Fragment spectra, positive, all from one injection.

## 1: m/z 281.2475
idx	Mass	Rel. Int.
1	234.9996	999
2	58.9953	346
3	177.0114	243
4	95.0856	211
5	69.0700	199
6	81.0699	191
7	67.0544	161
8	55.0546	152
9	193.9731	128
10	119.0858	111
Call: Composition C18H33O2+; not identified further. Eluted at 2.7 min.

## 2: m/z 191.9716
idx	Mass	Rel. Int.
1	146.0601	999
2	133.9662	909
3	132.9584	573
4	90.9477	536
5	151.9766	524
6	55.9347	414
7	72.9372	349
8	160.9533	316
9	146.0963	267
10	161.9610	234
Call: Likely inorganic or metal-containing ion. (p = 0.80). Eluted at 0.6 min.

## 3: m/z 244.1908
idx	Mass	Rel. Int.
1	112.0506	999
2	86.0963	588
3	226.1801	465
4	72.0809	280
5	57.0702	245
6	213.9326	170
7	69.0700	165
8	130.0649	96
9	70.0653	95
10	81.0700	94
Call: C13H26NO3+; most likely C13H25NO3 as [M+H]+. No structure assigned. (p = 0.79). Eluted at 0.5 min.
Annotated peaks: 57.0702 = C4H9+ (loss of C9H17NO3); 69.0700 = C5H9+ (loss of C8H17NO3); 70.0653 = C4H8N+ (loss of C9H18O3); 72.0809 = C4H10N+ (loss of C9H16O3); 81.0700 = C6H9+ (loss of C7H17NO3); 86.0963 = C5H12N+ (loss of C8H14O3); 226.1801 = C13H24NO2+ (loss of H2O)

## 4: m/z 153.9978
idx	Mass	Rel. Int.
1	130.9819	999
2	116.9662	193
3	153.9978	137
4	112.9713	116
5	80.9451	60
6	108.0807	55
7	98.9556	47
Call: Likely inorganic or metal-containing ion. (p = 0.80). Eluted at 0.8 min.

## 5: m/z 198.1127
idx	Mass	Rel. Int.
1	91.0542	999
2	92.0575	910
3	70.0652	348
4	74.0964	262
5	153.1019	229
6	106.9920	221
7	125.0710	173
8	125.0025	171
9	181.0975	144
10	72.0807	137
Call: Best ion formula, uncertain: C10H16NO3+. Much of the strong signal is not assigned to this ion. Eluted at 2.3 min.

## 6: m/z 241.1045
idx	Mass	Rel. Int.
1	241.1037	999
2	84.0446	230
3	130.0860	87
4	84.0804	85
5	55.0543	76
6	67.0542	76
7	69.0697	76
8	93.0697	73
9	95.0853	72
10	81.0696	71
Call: Low-mass fragments fit 130.0860 C6H12NO2+, 95.0853 C7H11+, 84.0804 C5H10N+, 84.0446 C4H6NO+, 81.0696 C6H9+, 69.0697 C5H9+, 67.0542 C5H7+, 55.0543 C4H7+. Commonly read as 84.0804 (lysine or pipecolate immonium), 84.0446 (glutamate or glutamine fragment), though other structures fit. No formula scored well. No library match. Eluted at 2.4 min.

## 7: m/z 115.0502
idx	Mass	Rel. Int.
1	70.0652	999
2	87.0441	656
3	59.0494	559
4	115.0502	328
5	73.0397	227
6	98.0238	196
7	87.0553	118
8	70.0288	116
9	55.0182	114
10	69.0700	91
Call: C4H7N2O2+; most likely C4H6N2O2 as [M+H]+. No structure assigned. Eluted at 1.4 min.

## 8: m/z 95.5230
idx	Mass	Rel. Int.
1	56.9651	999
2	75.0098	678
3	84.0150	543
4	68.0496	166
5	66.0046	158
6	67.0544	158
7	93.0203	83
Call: No formula scored well. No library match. Eluted at 0.6 min.

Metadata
Mass spectrometer: Q Exactive
Sample metadata: run type: blank; method: C8 reverse phase, positive mode, Q Exactive ddMS2
Study: Mice GIMap Small-Intestine Positive
